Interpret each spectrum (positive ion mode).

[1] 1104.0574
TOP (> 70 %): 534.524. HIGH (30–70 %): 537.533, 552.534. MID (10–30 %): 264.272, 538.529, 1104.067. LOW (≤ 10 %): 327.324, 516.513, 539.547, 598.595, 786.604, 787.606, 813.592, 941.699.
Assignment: Ion formula probably C70H139N2O6+. Much of the strong signal is not assigned to this ion. RT 7.3 min.

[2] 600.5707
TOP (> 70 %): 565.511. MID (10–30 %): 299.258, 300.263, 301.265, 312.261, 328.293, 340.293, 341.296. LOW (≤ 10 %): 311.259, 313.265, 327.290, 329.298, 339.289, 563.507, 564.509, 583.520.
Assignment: Composition C40H74NO2+; not identified further. This ion alone may not settle the call. Much of the strong signal is not assigned to this ion. RT 7.7 min.

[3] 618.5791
TOP (> 70 %): 600.574 [C40H74NO2+ loss of H2O]. HIGH (30–70 %): 262.253 [C18H32N+]. MID (10–30 %): 582.561 [C40H72NO+ loss of 2 H2O], 618.577 [C40H76NO3+ precursor]. LOW (≤ 10 %): 234.223, 236.238 [C16H30N+], 250.255, 264.272, 280.263 [C18H34NO+], 570.559.
Assignment: A weak lead: Cer 40:3;O2, C40H75NO3, [M+H]+. RT 7.7 min.

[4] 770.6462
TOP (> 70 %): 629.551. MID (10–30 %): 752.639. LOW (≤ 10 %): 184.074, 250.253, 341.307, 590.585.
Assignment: Composition C45H88NO8+; not identified further. RT 7.8 min.

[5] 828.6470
TOP (> 70 %): 828.649 [C47H91NO8P+ precursor]. MID (10–30 %): 184.074 [C5H15NO4P+], 810.676. LOW (≤ 10 %): 185.077, 264.270 [C18H34N+], 265.275, 618.612, 628.607, 629.605, 630.611, 647.619 [C46H79O+], 648.626, 666.638 [C42H84NO4+].
Assignment: Ion formula probably C47H91NO8P+. RT 7.8 min.

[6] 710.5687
TOP (> 70 %): 710.578 [C45H76NO5+ precursor]. MID (10–30 %): 363.292 [C23H39O3+], 365.306 [C23H41O3+], 575.511 [C40H65NO+•], 675.554, 693.546 [C45H73O5+ loss of NH3]. LOW (≤ 10 %): 271.238, 293.229 [C22H29+], 311.243, 361.274 [C23H37O3+], 385.286, 387.289 [C25H39O3+], 387.308 [C29H39+], 389.307 [C25H41O3+], 393.296, 421.329, 439.349, 506.366, 601.496, 675.525, 675.623, 693.582.
Assignment: Ion formula probably C45H76NO5+. Class: Glycerolipids. RT 7.8 min.

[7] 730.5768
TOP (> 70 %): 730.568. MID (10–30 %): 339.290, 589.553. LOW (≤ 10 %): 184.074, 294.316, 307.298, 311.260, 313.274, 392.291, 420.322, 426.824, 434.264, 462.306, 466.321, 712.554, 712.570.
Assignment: Tentative formulas, best first: C48H76NO4+ (82% of fragment height). Top candidate: [M+H]+ of C48H75NO4. If C48H76NO4+: fragments: 712.570 C48H74NO3+, 339.290 C21H39O3+, 311.260 C19H35O3+, 294.316 C20H40N+. RT 7.8 min.

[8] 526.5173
TOP (> 70 %): 526.518 [C33H68NO3+ precursor]. MID (10–30 %): 270.281 [C17H36NO+], 283.265 [C18H35O2+]. LOW (≤ 10 %): 102.097, 133.089, 255.237, 283.294, 288.287, 327.206, 509.501, 524.836.
Assignment: Ion formula probably C33H68NO3+. RT 7.9 min.

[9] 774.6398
TOP (> 70 %): 633.581 [C41H77O4+]. MID (10–30 %): 184.075 [C5H15NO4P+].
Assignment: Likely the lipid PC O-36:1 (C44H88NO7P, [M+H]+). This scan alone may not settle the call. RT 7.9 min.

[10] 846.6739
TOP (> 70 %): 788.613 [C46H86NaO6P+•], 846.672 [C49H94NNaO6P+ precursor]. MID (10–30 %): 184.074, 652.655. LOW (≤ 10 %): 195.036, 253.089, 651.656, 661.614, 787.566.
Assignment: Ion formula probably C49H94NNaO6P+. This ion alone may not settle the call. RT 8.4 min.

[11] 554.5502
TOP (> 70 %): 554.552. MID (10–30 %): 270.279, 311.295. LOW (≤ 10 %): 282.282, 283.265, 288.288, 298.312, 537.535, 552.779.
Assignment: Tentative formulas, best first: C35H72NO3+ (75% of fragment height). Top candidate: [M+H]+ of C35H71NO3. If C35H72NO3+: fragment formulas: 311.295 C20H39O2+, 298.312 C19H40NO+, 283.265 C18H35O2+, 282.282 C18H36NO+, 270.279 C17H36NO+. RT 8.4 min.

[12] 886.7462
TOP (> 70 %): 886.736. MID (10–30 %): 237.083, 851.709 [C55H95O6+ loss of H2O + NH3]. LOW (≤ 10 %): 184.073, 195.036, 311.261, 547.475 [C35H63O4+], 549.482, 563.465 [C35H63O5+], 565.477, 569.454, 573.484, 575.502 [C37H67O4+], 587.466 [C37H63O5+], 589.484 [C37H65O5+], 597.491 [C39H65O4+], 599.502 [C39H67O4+], 601.519 [C39H69O4+], 615.494, 617.509, 724.727, 869.722 [C55H97O7+ loss of NH3].
Assignment: Ion formula probably C55H100NO7+. RT 9.0 min.

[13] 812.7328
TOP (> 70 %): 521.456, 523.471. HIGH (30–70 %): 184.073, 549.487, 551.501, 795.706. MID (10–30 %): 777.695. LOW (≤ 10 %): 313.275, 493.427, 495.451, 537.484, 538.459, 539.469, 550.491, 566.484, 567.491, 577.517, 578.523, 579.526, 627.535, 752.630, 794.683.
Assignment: Precursor loses NH3 to 795.706, H2O + NH3 to 777.695. RT 9.1 min.

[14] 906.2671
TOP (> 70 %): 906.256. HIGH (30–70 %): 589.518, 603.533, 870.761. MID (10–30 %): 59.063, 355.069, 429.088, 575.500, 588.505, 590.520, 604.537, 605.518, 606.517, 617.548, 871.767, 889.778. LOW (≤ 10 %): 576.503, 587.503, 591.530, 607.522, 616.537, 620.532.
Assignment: Reads as siloxane background ion. This scan alone may not settle the call. RT 9.4 min.

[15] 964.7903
TOP (> 70 %): 964.797 [C61H106NO7+ precursor]. MID (10–30 %): 603.535 [C39H71O4+], 619.526, 929.762 [C61H101O6+ loss of H2O + NH3]. LOW (≤ 10 %): 309.225, 339.291 [C21H39O3+], 573.466 [C40H61O2+], 591.500 [C37H67O5+], 601.519 [C39H69O4+], 617.523, 627.533 [C41H71O4+], 629.550 [C41H73O4+], 647.501 [C43H67O4+], 649.519 [C43H69O4+], 651.535 [C43H71O4+], 665.513 [C43H69O5+], 677.553 [C45H73O4+], 834.637, 882.731 [C59H96NO4+ loss of C2H10O3], 911.714, 947.770 [C61H103O7+ loss of NH3], 961.674.
Assignment: Ion formula probably C61H106NO7+. RT 9.5 min.

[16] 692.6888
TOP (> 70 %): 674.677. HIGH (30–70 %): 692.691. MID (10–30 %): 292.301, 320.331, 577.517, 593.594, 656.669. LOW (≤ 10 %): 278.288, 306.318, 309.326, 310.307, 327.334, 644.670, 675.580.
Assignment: Precursor loses H2O to 674.677, 2 H2O to 656.669. RT 9.5 min.

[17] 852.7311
TOP (> 70 %): 579.499 [C36H67O5+]. HIGH (30–70 %): 551.503 [C35H67O4+], 565.500, 577.518 [C37H69O4+]. MID (10–30 %): 563.503 [C36H67O4+], 591.534 [C38H71O4+], 835.735. LOW (≤ 10 %): 313.275, 339.292, 523.470 [C33H63O4+], 535.474 [C34H63O4+], 537.489 [C34H65O4+], 549.492 [C35H65O4+], 552.476, 553.454, 561.488 [C36H65O4+], 578.521, 593.513 [C37H69O5+], 605.550 [C39H73O4+], 607.530 [C38H71O5+], 793.605, 817.735.
Assignment: Ion formula probably C51H98NO8+. RT 9.5 min.

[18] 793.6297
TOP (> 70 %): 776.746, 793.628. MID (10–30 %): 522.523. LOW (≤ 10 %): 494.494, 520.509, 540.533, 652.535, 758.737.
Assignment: Composition C49H86NaO6+; not identified further. This ion alone may not settle the call. RT 9.6 min.

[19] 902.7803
TOP (> 70 %): 902.780 [C56H104NO7+ precursor]. HIGH (30–70 %): 603.501 [C38H67O5+]. MID (10–30 %): 885.755 [C56H101O7+ loss of NH3]. LOW (≤ 10 %): 339.288, 563.505 [C36H67O4+], 575.500, 577.484 [C36H65O5+], 577.521, 579.496, 585.492, 587.500, 589.514, 591.499 [C37H67O5+], 591.535 [C38H71O4+], 601.518 [C39H69O4+], 605.514 [C38H69O5+], 615.529, 617.518 [C39H69O5+], 629.539 [C37H73O7+], 631.527, 803.769, 867.737.
Assignment: Ion C56H104NO7+, likely [M+NH4]+ of C56H100O7; structure open. Class: Glycerolipids. RT 9.6 min.

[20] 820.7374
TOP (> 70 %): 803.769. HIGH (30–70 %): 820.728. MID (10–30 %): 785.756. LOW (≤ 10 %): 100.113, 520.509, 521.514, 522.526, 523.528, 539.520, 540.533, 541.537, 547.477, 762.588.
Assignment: Ion formula probably C51H98NO6+. This ion alone may not settle the call. RT 9.6 min.

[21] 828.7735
TOP (> 70 %): 522.525 [C34H68NO2+], 559.471 [C36H63O4+], 561.487 [C36H65O4+], 573.487 [C37H65O4+], 810.768 [C54H100NO3+ loss of H2O]. HIGH (30–70 %): 507.440 [C32H59O4+], 519.440 [C33H59O4+], 531.442 [C34H59O4+], 557.455, 811.671. MID (10–30 %): 311.259 [C19H35O3+], 493.424 [C31H57O4+], 505.424 [C32H57O4+], 529.421, 533.453, 540.536 [C34H70NO3+], 543.437, 545.454, 571.472, 575.497, 585.488, 587.502 [C38H67O4+].
Assignment: Ion C54H102NO4+, likely [M+H]+ of C54H101NO4; structure open. RT 9.8 min.
Structure candidates for C54H101NO4 [M+H]+, most likely first: CCCCCCCCC=CCCCCCCCC(=O)NC(COC(=O)CCCCCCCC=CCCCCCCCC)C(O)C=CCCCCCCCCCCCCC: 0.10; something else: 0.90

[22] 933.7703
TOP (> 70 %): 634.548 [C42H70N2O2+•]. HIGH (30–70 %): 604.539, 633.546 [C40H73O5+], 873.650. MID (10–30 %): 59.063, 592.541, 603.533, 606.519, 620.535 [C39H72O5+•], 632.568, 916.799. LOW (≤ 10 %): 195.037, 591.541, 605.516 [C38H69O5+], 607.526, 618.552, 619.531 [C39H71O5+], 631.561, 646.540, 662.580, 848.680 [C54H90NO6+ loss of C5H11N], 874.660.
Assignment: Ion formula probably C59H101N2O6+. This ion alone may not settle the call. RT 9.9 min.

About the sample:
Sample origin: Homo sapiens
Material: cultured liver cells
Method: positive mode QTOF
Strain: Huh-7
Study: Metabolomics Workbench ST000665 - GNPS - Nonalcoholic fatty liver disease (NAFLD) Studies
Keywords: Metabolomics Workbench, ST000665, MS analysis
